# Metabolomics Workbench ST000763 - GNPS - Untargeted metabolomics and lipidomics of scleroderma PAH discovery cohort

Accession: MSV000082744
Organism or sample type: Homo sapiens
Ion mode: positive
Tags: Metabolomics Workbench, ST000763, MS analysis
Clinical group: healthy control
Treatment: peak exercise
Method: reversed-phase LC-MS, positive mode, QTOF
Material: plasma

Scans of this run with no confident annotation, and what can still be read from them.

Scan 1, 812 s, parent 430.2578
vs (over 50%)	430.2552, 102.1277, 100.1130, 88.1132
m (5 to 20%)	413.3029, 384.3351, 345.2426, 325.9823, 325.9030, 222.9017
Small ions: 102.1277 C6H16N+, 100.1130 C6H14N+, 88.1132 C5H14N+. Ranked ion formulas (unconfirmed): C25H36NO5+ (42% of fragment height).

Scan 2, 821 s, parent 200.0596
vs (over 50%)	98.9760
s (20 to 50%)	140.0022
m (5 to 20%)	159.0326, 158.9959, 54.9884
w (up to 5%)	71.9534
Likely calcium adduct ion: CaC7H14NO3+.

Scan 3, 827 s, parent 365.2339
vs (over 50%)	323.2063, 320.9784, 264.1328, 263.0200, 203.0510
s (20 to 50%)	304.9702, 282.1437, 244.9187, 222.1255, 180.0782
Not annotated.

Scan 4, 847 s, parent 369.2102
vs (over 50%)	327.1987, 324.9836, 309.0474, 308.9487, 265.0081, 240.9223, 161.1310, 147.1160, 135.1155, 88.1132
Mass differences fit C2H2O to 327.1987. Small ions: 88.1132 C5H14N+.

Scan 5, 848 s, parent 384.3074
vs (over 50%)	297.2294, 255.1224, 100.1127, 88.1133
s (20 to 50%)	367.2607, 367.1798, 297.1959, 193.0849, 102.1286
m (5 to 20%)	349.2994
Small ions: 102.1286 C6H16N+, 100.1127 C6H14N+.

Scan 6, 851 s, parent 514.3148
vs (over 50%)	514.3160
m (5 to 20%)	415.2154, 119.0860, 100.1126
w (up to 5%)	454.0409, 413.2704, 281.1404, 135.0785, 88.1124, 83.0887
Small ions: 119.0860 C9H11+, 100.1126 C6H14N+, 88.1124 C5H14N+. Ranked ion formulas (unconfirmed): C30H44NO6+ (82% of fragment height).

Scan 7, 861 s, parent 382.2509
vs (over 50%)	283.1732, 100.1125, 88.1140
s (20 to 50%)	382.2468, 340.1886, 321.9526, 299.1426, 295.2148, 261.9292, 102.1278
Small ions: 102.1278 C6H16N+, 100.1125 C6H14N+.

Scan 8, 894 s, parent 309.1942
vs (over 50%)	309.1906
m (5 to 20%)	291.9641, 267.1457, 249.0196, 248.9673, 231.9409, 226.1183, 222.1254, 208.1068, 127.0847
No annotation.

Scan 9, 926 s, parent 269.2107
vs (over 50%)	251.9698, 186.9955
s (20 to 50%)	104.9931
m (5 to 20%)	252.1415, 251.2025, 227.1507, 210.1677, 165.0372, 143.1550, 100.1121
Unassigned.

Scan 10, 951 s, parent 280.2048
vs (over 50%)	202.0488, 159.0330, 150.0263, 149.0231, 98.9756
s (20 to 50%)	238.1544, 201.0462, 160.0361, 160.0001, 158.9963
Unknown.

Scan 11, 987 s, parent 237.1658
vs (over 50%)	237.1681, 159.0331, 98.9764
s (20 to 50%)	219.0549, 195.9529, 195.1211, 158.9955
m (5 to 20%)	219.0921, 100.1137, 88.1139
No confident match or formula.

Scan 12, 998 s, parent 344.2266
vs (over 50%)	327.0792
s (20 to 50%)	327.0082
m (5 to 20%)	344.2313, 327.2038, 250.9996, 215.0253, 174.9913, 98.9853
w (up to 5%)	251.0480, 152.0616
Tentative composition C14H34NO8+. This spectrum alone may not be enough to confirm it. Some main peaks are unassigned, so the spectrum may be mixed.

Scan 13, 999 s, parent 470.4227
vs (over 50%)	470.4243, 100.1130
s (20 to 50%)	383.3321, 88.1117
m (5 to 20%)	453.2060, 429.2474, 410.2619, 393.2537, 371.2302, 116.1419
Small ions: 100.1130 C6H14N+, 88.1117 C5H14N+. Ranked ion formulas (unconfirmed): C28H56NO4+ (30% of fragment height).

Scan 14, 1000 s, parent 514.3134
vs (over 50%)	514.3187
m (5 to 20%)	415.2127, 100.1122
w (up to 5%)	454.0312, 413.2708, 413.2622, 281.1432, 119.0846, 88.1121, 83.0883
Small ions: 100.1122 C6H14N+, 88.1121 C5H14N+. Ranked ion formulas (unconfirmed): C23H49NO9P+ (77% of fragment height).

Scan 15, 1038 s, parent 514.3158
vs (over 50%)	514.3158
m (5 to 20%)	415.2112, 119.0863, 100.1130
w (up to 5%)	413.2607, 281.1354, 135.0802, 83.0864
Small ions: 119.0863 C9H11+, 100.1130 C6H14N+, 83.0864 C6H11+.
